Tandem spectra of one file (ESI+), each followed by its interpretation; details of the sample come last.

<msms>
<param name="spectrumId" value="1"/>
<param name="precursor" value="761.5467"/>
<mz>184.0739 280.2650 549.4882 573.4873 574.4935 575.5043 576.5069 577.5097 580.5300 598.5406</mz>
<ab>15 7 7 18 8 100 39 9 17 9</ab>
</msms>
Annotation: Ion formula probably C43H79NaO7P+. This ion alone may not settle the call. Estimated probability 0.77. RT = 614 s.
Fragment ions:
184.0739 C9H12O4+•
549.4882 C35H65O4+
575.5043 C37H67O4+

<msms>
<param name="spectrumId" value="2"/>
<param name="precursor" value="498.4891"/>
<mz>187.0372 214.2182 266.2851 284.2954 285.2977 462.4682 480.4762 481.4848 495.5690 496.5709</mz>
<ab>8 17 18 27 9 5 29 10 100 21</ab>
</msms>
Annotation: Ion formula C31H64NO3+; adduct and structure open. Some main peaks are unassigned, so the spectrum may be mixed. RT = 645 s

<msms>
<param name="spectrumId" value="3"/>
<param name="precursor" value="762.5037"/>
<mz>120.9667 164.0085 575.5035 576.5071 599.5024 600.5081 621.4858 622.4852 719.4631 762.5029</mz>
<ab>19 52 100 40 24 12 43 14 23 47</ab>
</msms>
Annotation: Ion formula probably C41H74NNaO8P+. Estimated probability 0.59. RT = 646 s.
Fragment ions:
164.0085 C2H8NNaO4P+
575.5035 C37H67O4+
719.4631 C39H69NaO8P+
762.5029 C41H74NNaO8P+ precursor

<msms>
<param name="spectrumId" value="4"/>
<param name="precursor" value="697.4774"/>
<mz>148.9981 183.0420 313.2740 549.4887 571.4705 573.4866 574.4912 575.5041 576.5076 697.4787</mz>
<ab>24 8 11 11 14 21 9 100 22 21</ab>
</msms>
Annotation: Ion formula probably C37H71NaO8P+. This scan alone may not settle the call. RT = 653 s

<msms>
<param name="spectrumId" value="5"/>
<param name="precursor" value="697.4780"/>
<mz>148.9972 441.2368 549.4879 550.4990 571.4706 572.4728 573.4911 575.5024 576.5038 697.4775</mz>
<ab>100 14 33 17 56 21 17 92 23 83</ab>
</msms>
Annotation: C37H71NaO8P+; most likely C37H71O8P as [M+Na]+. No structure assigned. Likely class: Glycerophospholipids. This scan alone may not settle the call. Estimated probability 0.72. RT = 686 s.
Chance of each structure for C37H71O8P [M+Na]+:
CCCCCCC=CCCCCCCCC(=O)OC(COC(=O)CCCCCCCCCCCCCCC)COP(=O)(O)OCC (0.29)
CCCCCCCCC=CCCCCCCCC(=O)OC(COC(=O)CCCCCCCCCCCCC)COP(=O)(O)OCC (0.04)
other (0.67)
Fragment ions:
148.9972 C2H7NaO4P+
441.2368 C21H39NaO6P+
549.4879 C35H65O4+
571.4706 C35H64NaO4+
575.5024 C35H68NaO4+
697.4775 C37H71NaO8P+ precursor

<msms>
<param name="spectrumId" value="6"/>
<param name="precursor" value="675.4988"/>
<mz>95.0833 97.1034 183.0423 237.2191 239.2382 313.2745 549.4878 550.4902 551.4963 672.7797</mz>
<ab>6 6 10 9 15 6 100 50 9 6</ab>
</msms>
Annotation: [M+H]+ of C37H71O8P; a weak lead is CCCCCCCCCC=CCCCCCCCC(=O)OC(COC(=O)CCCCCCCCCCCC)COP(=O)(O)OCC or something close to it. Likely class: Glycerophospholipids. Estimated probability 0.53. RT = 692 s.
Chance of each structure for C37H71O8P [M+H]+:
CCCCCCC=CCCCCCCCC(=O)OC(COC(=O)CCCCCCCCCCCCCCC)COP(=O)(O)OCC (0.30)
CCCCCCCCCC=CCCCCCCCC(=O)OC(COC(=O)CCCCCCCCCCCC)COP(=O)(O)OCC (0.05)
other (0.65)
Fragment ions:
183.0423 C5H12O5P+
313.2745 C19H37O3+
549.4878 C35H65O4+

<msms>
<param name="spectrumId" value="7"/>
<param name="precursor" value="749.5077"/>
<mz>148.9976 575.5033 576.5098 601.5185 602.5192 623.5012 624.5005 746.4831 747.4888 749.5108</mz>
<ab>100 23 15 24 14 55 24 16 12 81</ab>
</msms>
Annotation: C41H75NaO8P+; most likely C41H75O8P as [M+Na]+. No structure assigned. Estimated probability 0.94. RT = 696 s.
Chance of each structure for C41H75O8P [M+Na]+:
CCCCCC=CCC=CCCCCCCCC(=O)OC(COC(=O)CCCCCCCC=CCCCCCCCC)COP(=O)(O)OCC (0.30)
CCCCCC=CCC=CCC=CCCCCCCC(=O)OC(COC(=O)CCCCCCCCCCCCCCC)COP(=O)(O)OCC (0.09)
other (0.61)
Fragment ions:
148.9976 C2H7NaO4P+
749.5108 C41H75NaO8P+ precursor

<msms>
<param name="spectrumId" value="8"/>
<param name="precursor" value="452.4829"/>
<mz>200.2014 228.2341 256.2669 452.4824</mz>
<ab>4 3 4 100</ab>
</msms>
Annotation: C30H62NO+; most likely C30H61NO as [M+H]+. No structure assigned. RT = 730 s

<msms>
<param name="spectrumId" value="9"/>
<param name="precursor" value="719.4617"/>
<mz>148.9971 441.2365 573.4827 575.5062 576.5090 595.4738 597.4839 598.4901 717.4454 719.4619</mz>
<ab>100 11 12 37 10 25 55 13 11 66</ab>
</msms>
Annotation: C39H69NaO8P+; most likely C39H69O8P as [M+Na]+. No structure assigned. This scan alone may not settle the call. Estimated probability 0.71. RT = 752 s.
Fragment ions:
148.9971 C2H7NaO4P+
441.2365 C21H39NaO6P+
597.4839 C37H66NaO4+
719.4619 C39H69NaO8P+ precursor

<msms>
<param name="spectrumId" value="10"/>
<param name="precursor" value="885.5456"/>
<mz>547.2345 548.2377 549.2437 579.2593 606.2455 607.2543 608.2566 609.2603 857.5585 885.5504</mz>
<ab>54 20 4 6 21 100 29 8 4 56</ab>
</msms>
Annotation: Ion formula probably C45H83NaO13P+. This scan alone may not settle the call. RT = 780 s

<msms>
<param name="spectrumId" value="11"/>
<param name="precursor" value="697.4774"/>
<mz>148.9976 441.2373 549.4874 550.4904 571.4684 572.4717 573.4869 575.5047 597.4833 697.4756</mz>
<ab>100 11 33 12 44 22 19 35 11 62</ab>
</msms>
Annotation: C37H71NaO8P+; most likely C37H71O8P as [M+Na]+. No structure assigned. Likely class: Glycerophospholipids. Estimated probability 0.77. RT = 783 s.
Chance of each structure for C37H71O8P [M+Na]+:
CCCCCCC=CCCCCCCCC(=O)OC(COC(=O)CCCCCCCCCCCCCCC)COP(=O)(O)OCC (0.30)
CCCCCCCCC=CCCCCCCCC(=O)OC(COC(=O)CCCCCCCCCCCCC)COP(=O)(O)OCC (0.05)
CCCCC=CCCCCCCCC(=O)OC(COC(=O)CCCCCCCCCCCCCCCCC)COP(=O)(O)OCC (0.03)
other (0.62)
Fragment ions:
148.9976 C2H7NaO4P+
441.2373 C21H39NaO6P+
571.4684 C35H64NaO4+
573.4869 C35H66NaO4+
697.4756 C37H71NaO8P+ precursor

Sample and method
Source given for the study: food metagenome
Mass spectrometer: maXis
Run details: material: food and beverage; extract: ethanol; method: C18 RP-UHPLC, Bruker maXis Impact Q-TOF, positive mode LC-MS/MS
Project: Global Foodomics dataset 3500
Tags: food
